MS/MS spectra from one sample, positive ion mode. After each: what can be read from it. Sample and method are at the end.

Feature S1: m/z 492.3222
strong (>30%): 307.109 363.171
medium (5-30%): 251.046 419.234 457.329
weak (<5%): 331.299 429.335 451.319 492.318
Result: Unassigned. Retention time: 413 s.

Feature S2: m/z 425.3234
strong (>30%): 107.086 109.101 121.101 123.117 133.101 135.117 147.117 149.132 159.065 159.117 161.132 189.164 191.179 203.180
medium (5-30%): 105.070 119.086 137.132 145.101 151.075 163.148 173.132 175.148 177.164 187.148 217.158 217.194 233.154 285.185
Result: By mass alone: 173.132 C13H17+, 163.148 C12H19+, 161.132 C12H17+, 159.117 C12H15+, 149.132 C11H17+, 147.117 C11H15+, 145.101 C11H13+, 137.132 C10H17+, 135.117 C10H15+, 133.101 C10H13+, 123.117 C9H15+, 119.086 C9H11+, 109.101 C8H13+, 107.086 C8H11+, 105.070 C8H9+. Retention time: 412 s.

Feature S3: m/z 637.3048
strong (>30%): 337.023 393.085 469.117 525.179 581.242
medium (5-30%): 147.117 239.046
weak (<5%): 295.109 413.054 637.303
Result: By mass alone: 147.117 C11H15+. Retention time: 411 s.

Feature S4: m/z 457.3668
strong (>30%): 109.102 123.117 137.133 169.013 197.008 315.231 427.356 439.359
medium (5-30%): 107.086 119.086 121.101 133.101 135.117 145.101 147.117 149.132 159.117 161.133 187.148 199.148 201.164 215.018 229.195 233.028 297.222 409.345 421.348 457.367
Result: By mass alone: 161.133 C12H17+, 159.117 C12H15+, 149.132 C11H17+, 147.117 C11H15+, 145.101 C11H13+, 137.133 C10H17+, 135.117 C10H15+, 133.101 C10H13+, 123.117 C9H15+, 119.086 C9H11+, 109.102 C8H13+, 107.086 C8H11+. Retention time: 408 s.

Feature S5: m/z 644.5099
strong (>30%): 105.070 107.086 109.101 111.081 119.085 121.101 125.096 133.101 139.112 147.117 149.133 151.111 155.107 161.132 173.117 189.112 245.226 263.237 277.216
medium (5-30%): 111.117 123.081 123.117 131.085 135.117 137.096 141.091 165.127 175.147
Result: By mass alone: 173.117 C9H17O3+, 165.127 C11H17O+, 161.132 C12H17+, 155.107 C9H15O2+, 149.133 C11H17+, 147.117 C11H15+, 141.091 C8H13O2+, 139.112 C9H15O+, 137.096 C9H13O+, 135.117 C10H15+, 133.101 C10H13+, 131.085 C10H11+, 125.096 C8H13O+, 123.117 C9H15+, 123.081 C8H11O+, 119.085 C9H11+, 111.117 C8H15+, 111.081 C7H11O+, 109.101 C8H13+, 107.086 C8H11+, 105.070 C8H9+. Retention time: 410 s.

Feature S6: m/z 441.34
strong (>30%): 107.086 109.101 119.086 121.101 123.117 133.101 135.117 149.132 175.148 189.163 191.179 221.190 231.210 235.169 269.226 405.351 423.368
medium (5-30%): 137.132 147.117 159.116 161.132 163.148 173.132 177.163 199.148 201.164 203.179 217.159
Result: Ion formula probably C25H46NO5+. What was isolated is the M+1 isotope of that ion. Estimated probability 0.83. Retention time: 409 s.

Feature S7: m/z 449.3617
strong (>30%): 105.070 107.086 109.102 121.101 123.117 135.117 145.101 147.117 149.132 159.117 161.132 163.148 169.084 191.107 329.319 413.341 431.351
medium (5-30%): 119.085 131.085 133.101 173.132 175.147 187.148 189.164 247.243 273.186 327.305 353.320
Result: By mass alone: 173.132 C13H17+, 163.148 C12H19+, 161.132 C12H17+, 159.117 C12H15+, 149.132 C11H17+, 147.117 C11H15+, 145.101 C11H13+, 135.117 C10H15+, 133.101 C10H13+, 131.085 C10H11+, 123.117 C9H15+, 119.085 C9H11+, 109.102 C8H13+, 107.086 C8H11+, 105.070 C8H9+. Retention time: 413 s.

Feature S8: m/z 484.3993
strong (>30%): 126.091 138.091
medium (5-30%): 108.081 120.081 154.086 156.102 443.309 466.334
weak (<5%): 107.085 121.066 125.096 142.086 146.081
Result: By mass alone: 156.102 C8H14NO2+, 154.086 C8H12NO2+, 138.091 C8H12NO+, 126.091 C7H12NO+, 120.081 C8H10N+, 108.081 C7H10N+. Retention time: 410 s.

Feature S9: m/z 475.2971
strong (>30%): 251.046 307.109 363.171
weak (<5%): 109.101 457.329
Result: Not annotated. Retention time: 412 s.

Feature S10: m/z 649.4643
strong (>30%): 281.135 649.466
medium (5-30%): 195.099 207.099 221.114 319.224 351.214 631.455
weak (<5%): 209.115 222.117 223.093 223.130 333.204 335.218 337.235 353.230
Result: No confident match or formula. Retention time: 415 s.

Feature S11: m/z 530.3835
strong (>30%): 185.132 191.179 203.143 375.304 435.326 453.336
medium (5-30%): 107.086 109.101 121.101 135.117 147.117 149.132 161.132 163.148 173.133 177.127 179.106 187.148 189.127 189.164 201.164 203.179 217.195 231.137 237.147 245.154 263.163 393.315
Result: By mass alone: 173.133 C13H17+, 163.148 C12H19+, 161.132 C12H17+, 149.132 C11H17+, 147.117 C11H15+, 135.117 C10H15+, 109.101 C8H13+, 107.086 C8H11+. Retention time: 413 s.

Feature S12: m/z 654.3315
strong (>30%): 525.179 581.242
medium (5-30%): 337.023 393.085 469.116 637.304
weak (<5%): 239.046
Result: Unassigned. Retention time: 411 s.

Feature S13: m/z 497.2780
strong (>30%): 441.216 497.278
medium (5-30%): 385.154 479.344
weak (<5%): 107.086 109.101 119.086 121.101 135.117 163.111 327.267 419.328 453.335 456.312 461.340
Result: By mass alone: 109.101 C8H13+. Retention time: 414 s.

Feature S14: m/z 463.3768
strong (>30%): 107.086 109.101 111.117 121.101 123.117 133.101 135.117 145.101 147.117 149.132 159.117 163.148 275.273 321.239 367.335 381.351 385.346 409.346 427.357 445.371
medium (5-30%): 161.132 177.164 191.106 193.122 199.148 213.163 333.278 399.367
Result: By mass alone: 163.148 C12H19+, 161.132 C12H17+, 159.117 C12H15+, 149.132 C11H17+, 147.117 C11H15+, 145.101 C11H13+, 135.117 C10H15+, 133.101 C10H13+, 123.117 C9H15+, 111.117 C8H15+, 109.101 C8H13+, 107.086 C8H11+. Retention time: 415 s.

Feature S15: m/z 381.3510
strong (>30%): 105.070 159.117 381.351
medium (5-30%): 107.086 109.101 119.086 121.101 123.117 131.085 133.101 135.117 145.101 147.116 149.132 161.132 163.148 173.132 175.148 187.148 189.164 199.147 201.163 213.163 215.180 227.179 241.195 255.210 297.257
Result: By mass alone: 173.132 C13H17+, 163.148 C12H19+, 161.132 C12H17+, 159.117 C12H15+, 149.132 C11H17+, 147.116 C11H15+, 145.101 C11H13+, 135.117 C10H15+, 133.101 C10H13+, 131.085 C10H11+, 123.117 C9H15+, 119.086 C9H11+, 109.101 C8H13+, 107.086 C8H11+, 105.070 C8H9+. Retention time: 412 s.

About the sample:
Listed for the study as a whole: Homo sapiens, Felis catus
Instrument: qExactive
Study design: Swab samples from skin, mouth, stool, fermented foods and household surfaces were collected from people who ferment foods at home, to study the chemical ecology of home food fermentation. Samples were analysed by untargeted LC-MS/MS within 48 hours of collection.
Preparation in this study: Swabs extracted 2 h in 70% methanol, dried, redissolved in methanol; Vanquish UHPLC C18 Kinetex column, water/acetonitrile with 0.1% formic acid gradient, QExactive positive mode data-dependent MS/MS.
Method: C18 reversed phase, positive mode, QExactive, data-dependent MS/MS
Extract: 70% methanol swab extract
Title: Fermentation Festival Samples GNPS
MassIVE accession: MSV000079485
